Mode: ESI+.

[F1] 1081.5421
mz:85.0290; ab:27; assignment:C4H5O2+
mz:127.0391; ab:22
mz:145.0495; ab:24; assignment:C6H9O4+
mz:253.1949; ab:54; assignment:C19H25+
mz:271.2055; ab:100; assignment:C19H27O+
mz:289.2160; ab:56; assignment:C19H29O2+
mz:415.3205; ab:20; assignment:C27H43O3+
mz:451.2688; ab:83; assignment:C25H39O7+
mz:595.3869; ab:23; assignment:C33H55O9+
mz:613.3221; ab:18; assignment:C31H49O12+
Ion C51H85O24+, likely [M+H]+ of C51H84O24; structure open. Likely class: Steroids and steroid derivatives. Observed at 273 s.

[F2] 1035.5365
mz:85.0289; ab:38; assignment:C4H5O2+
mz:129.0547; ab:25; assignment:C6H9O3+
mz:147.0650; ab:13; assignment:C6H11O4+
mz:147.1169; ab:14; assignment:C11H15+
mz:253.1948; ab:39; assignment:C19H25+
mz:271.2054; ab:92; assignment:C19H27O+
mz:289.2161; ab:100; assignment:C19H29O2+
mz:415.3216; ab:12; assignment:C27H43O3+
mz:433.3329; ab:11; assignment:C27H45O4+
mz:451.2690; ab:12; assignment:C25H39O7+
Tentatively coreajaponins A, CC(CCC1(O)OC2CC3C4CC=C5CC(OC6OC(CO)C(OC7OCC(O)C(O)C7O)C(O)C6OC6OC(C)C(O)C(O)C6O)CCC5(C)C4CCC3(C)C2C1C)COC1OC(CO)C(O)C(O)C1O or a related isomer (C50H82O22, [M+H]+). Observed at 273 s.

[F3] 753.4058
mz:249.1636; ab:16; assignment:C19H21+
mz:267.1744; ab:34; assignment:C19H23O+
mz:269.1898; ab:17; assignment:C19H25O+
mz:285.1849; ab:30; assignment:C19H25O2+
mz:393.2789; ab:10; assignment:C27H37O2+
mz:411.2894; ab:11; assignment:C27H39O3+
mz:447.2376; ab:100; assignment:C25H35O7+
mz:449.2531; ab:68; assignment:C25H37O7+
mz:591.3525; ab:38; assignment:C33H51O9+
mz:753.4058; ab:22; assignment:precursor
Ion formula probably C39H61O14+. Likely class: Steroids and steroid derivatives. Observed at 284 s.

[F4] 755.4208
mz:85.0290; ab:42; assignment:C4H5O2+
mz:253.1950; ab:41; assignment:C19H25+
mz:269.1899; ab:23; assignment:C19H25O+
mz:271.2055; ab:48; assignment:C19H27O+
mz:377.2839; ab:29; assignment:C27H37O+
mz:395.2944; ab:59; assignment:C27H39O2+
mz:413.3050; ab:100; assignment:C27H41O3+
mz:431.3155; ab:21; assignment:C27H43O4+
mz:451.2691; ab:26; assignment:C25H39O7+
mz:593.3685; ab:81; assignment:C33H53O9+
Tentatively CC(CCC1(O)OC2CC3C4CC=C5CC(OC6OC(CO)C(O)C(O)C6O)CC(O)C5(C)C4CCC3(C)C2C1C)COC1OC(CO)C(O)C(O)C1O or a related isomer (C39H64O15, [M+H-H2O]+). Likely class: Steroids and steroid derivatives. Observed at 280 s.

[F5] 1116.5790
mz:145.0495; ab:20; assignment:C6H9O4+
mz:253.1949; ab:47; assignment:C19H25+
mz:271.2055; ab:100; assignment:C19H27O+
mz:289.2161; ab:52; assignment:C19H29O2+
mz:415.3205; ab:27; assignment:C27H43O3+
mz:451.2688; ab:92; assignment:C25H39O7+
mz:595.3838; ab:27
mz:613.3217; ab:38
mz:757.4372; ab:52; assignment:C39H65O14+
mz:919.4883; ab:30; assignment:C45H75O19+
Tentatively CC(CCC1(O)OC2CC3C4CCC5CC(OC6OC(CO)C(OC7OC(CO)C(O)C(O)C7OC7OC(CO)C(O)C(O)C7O)C(O)C6O)C(O)CC5(C)C4CCC3(C)C2C1C)COC1OC(CO)C(O)C(O)C1O or a related isomer (C51H86O25, [M+NH4]+). Likely class: Steroids and steroid derivatives. Observed at 274 s.

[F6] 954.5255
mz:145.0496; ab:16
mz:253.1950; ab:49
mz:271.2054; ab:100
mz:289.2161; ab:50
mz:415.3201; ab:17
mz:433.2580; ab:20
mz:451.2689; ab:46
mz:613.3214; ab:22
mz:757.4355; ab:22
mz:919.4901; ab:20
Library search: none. No formula scored well. Neutral losses: H2O + NH3 to 919.4901. Observed at 276 s.

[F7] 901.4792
mz:253.1951; ab:65; assignment:C19H25+
mz:255.2106; ab:48; assignment:C19H27+
mz:269.1895; ab:40; assignment:C19H25O+
mz:271.2055; ab:100; assignment:C19H27O+
mz:273.2210; ab:66; assignment:C19H29O+
mz:289.2165; ab:71; assignment:C19H29O2+
mz:451.2681; ab:54; assignment:C25H39O7+
mz:597.3252; ab:54; assignment:C31H49O11+
mz:739.4244; ab:38; assignment:C39H63O13+
mz:901.4774; ab:48; assignment:precursor
Ion C45H73O18+, likely [M+H]+ of C45H72O18; structure open. Likely class: Steroids and steroid derivatives. Observed at 287 s.
Possible structures (probability): Polygonatoside d, CC1OC(OC2C(CO)OC(OC3CCC4(C)C(=CCC5C4CCC4(C)C5CC5OC6(CCC(COC7OC(CO)C(O)C(O)C7O)CO6)C(C)C54)C3)C(O)C2O)C(O)C(O)C1O as [M+H]+ (0.15); CC(CCC1(O)OC2CC3C4CC=C5CC(O)CC(OC6OC(CO)C(O)C(O)C6OC6OC(C)C(O)C(O)C6O)C5(C)C4CCC3(C)C2C1C)COC1OC(CO)C(O)C(O)C1O as [M+H-H2O]+ (0.06); CC1OC(OC2C(OC3CCC4(C)C(=CCC5C4CCC4(C)C5CC5OC6(CCC(C)(COC7OC(CO)C(O)C(O)C7O)O6)C(C)C54)C3)OC(CO)C(O)C2O)C(O)C(O)C1O as [M+H]+ (0.04); CC1OC(OC2C(CO)OC(OC3CCC4(C)C(=CCC5C4CCC4(C)C5CC5OC6(CCC(C)(COC7OC(CO)C(O)C(O)C7O)O6)C(C)C54)C3)C(O)C2O)C(O)C(O)C1O as [M+H]+ (0.04); none of these (0.71)

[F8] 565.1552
mz:85.0289; ab:5; assignment:C4H5O2+
mz:271.0600; ab:4; assignment:C15H11O5+
mz:283.0600; ab:30; assignment:C16H11O5+
mz:313.0704; ab:33; assignment:C17H13O6+
mz:321.0748; ab:3
mz:337.0704; ab:60; assignment:C19H13O6+
mz:349.0708; ab:11
mz:367.0812; ab:100; assignment:C20H15O7+
mz:385.0917; ab:27; assignment:C20H17O8+
mz:403.1023; ab:55; assignment:C20H19O9+
Tentatively O=c1cc(-c2ccc(O)cc2)oc2cc(OC3OC(CO)C(O)C(O)C3O)c(C3OCC(O)C(O)C3O)c(O)c12 or a related isomer (C26H28O14, [M+H]+). Likely class: Flavonoids. Observed at 275 s.

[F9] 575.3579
mz:85.0289; ab:10; assignment:C4H5O2+
mz:85.0654; ab:7; assignment:C5H9O+
mz:143.0855; ab:6; assignment:C11H11+
mz:147.1168; ab:100; assignment:C11H15+
mz:251.1796; ab:5; assignment:C19H23+
mz:253.1949; ab:82; assignment:C19H25+
mz:271.2054; ab:51; assignment:C19H27O+
mz:395.2942; ab:5; assignment:C27H39O2+
mz:433.2582; ab:22; assignment:C25H37O6+
mz:575.3590; ab:9; assignment:precursor
Tentatively C=C1CCC2(OC1)OC1CC3C4CC=C5CC(OC6OC(CO)C(O)C(O)C6O)CCC5(C)C4CCC3(C)C1C2C or a related isomer (C33H50O8, [M+H]+). Observed at 281 s.
Possible structures for C33H50O8 [M+H]+ (probability): C=C1CCC2(OC1)OC1CC3C4CC=C5CC(OC6OC(CO)C(O)C(O)C6O)CCC5(C)C4CCC3(C)C1C2C (0.18); none of these (0.82)

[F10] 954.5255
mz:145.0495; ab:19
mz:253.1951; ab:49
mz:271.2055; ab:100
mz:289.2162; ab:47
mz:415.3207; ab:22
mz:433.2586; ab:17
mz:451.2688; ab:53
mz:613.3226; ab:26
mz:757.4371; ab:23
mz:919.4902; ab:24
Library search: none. No formula scored well. Neutral losses: H2O + NH3 to 919.4902. Observed at 279 s.

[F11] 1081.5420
mz:85.0289; ab:24; assignment:C4H5O2+
mz:127.0392; ab:23
mz:145.0494; ab:20; assignment:C6H9O4+
mz:253.1947; ab:54; assignment:C19H25+
mz:271.2054; ab:100; assignment:C19H27O+
mz:289.2163; ab:60; assignment:C19H29O2+
mz:415.3217; ab:18; assignment:C27H43O3+
mz:451.2685; ab:76; assignment:C25H39O7+
mz:595.3864; ab:18; assignment:C33H55O9+
mz:613.3235; ab:20; assignment:C31H49O12+
Ion C51H85O24+, likely [M+H]+ of C51H84O24; structure open. Observed at 274 s.

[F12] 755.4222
mz:251.1793; ab:17; assignment:C19H23+
mz:253.1949; ab:9; assignment:C19H25+
mz:269.1898; ab:26; assignment:C19H25O+
mz:271.2055; ab:13; assignment:C19H27O+
mz:287.2005; ab:16; assignment:C19H27O2+
mz:289.2161; ab:7; assignment:C19H29O2+
mz:449.2532; ab:100; assignment:C25H37O7+
mz:451.2688; ab:20; assignment:C25H39O7+
mz:593.3684; ab:25; assignment:C33H53O9+
mz:755.4208; ab:17; assignment:precursor
Tentatively CC(CCC1(O)OC2CC3C4CC=C5CC(OC6OC(CO)C(O)C(O)C6O)CC(O)C5(C)C4CCC3(C)C2C1C)COC1OC(CO)C(O)C(O)C1O or a related isomer (C39H64O15, [M+H-H2O]+). Likely class: Steroids and steroid derivatives. Observed at 292 s.

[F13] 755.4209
mz:85.0290; ab:6; assignment:C4H5O2+
mz:161.1324; ab:17; assignment:C12H17+
mz:251.1793; ab:15; assignment:C19H23+
mz:269.1898; ab:16; assignment:C19H25O+
mz:287.2004; ab:11; assignment:C19H27O2+
mz:395.2942; ab:4; assignment:C27H39O2+
mz:413.3048; ab:5; assignment:C27H41O3+
mz:431.2426; ab:4
mz:449.2531; ab:100; assignment:C25H37O7+
mz:593.3680; ab:10; assignment:C33H53O9+
Tentatively CC(CCC1(O)OC2CC3C4CC=C5CC(OC6OC(CO)C(O)C(O)C6O)CC(O)C5(C)C4CCC3(C)C2C1C)COC1OC(CO)C(O)C(O)C1O or a related isomer (C39H64O15, [M+H-H2O]+). Observed at 284 s.

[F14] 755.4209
mz:85.0290; ab:41; assignment:C4H5O2+
mz:251.1794; ab:21; assignment:C19H23+
mz:253.1951; ab:43; assignment:C19H25+
mz:269.1898; ab:23; assignment:C19H25O+
mz:271.2054; ab:48; assignment:C19H27O+
mz:377.2834; ab:28; assignment:C27H37O+
mz:395.2939; ab:59; assignment:C27H39O2+
mz:413.3048; ab:100; assignment:C27H41O3+
mz:431.3150; ab:23; assignment:C27H43O4+
mz:593.3688; ab:80; assignment:C33H53O9+
Tentatively CC(CCC1(O)OC2CC3C4CC=C5CC(OC6OC(CO)C(O)C(O)C6O)CC(O)C5(C)C4CCC3(C)C2C1C)COC1OC(CO)C(O)C(O)C1O or a related isomer (C39H64O15, [M+H-H2O]+). Likely class: Steroids and steroid derivatives. Observed at 281 s.

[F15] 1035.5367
mz:85.0289; ab:49; assignment:C4H5O2+
mz:97.0289; ab:11; assignment:C5H5O2+
mz:129.0547; ab:33; assignment:C6H9O3+
mz:147.0650; ab:17; assignment:C6H11O4+
mz:147.1168; ab:15; assignment:C11H15+
mz:253.1949; ab:44; assignment:C19H25+
mz:271.2055; ab:85; assignment:C19H27O+
mz:289.2161; ab:100; assignment:C19H29O2+
mz:415.3203; ab:12; assignment:C27H43O3+
mz:433.3305; ab:10; assignment:C27H45O4+
Tentatively coreajaponins A, CC(CCC1(O)OC2CC3C4CC=C5CC(OC6OC(CO)C(OC7OCC(O)C(O)C7O)C(O)C6OC6OC(C)C(O)C(O)C6O)CCC5(C)C4CCC3(C)C2C1C)COC1OC(CO)C(O)C(O)C1O or a related isomer (C50H82O22, [M+H]+). Likely class: Steroids and steroid derivatives. Observed at 283 s.

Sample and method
Source: Cordyline fruticosa
Acquired on: Orbitrap Fusion
Material: leaf
Setting: botanical garden, adult live plants
Title: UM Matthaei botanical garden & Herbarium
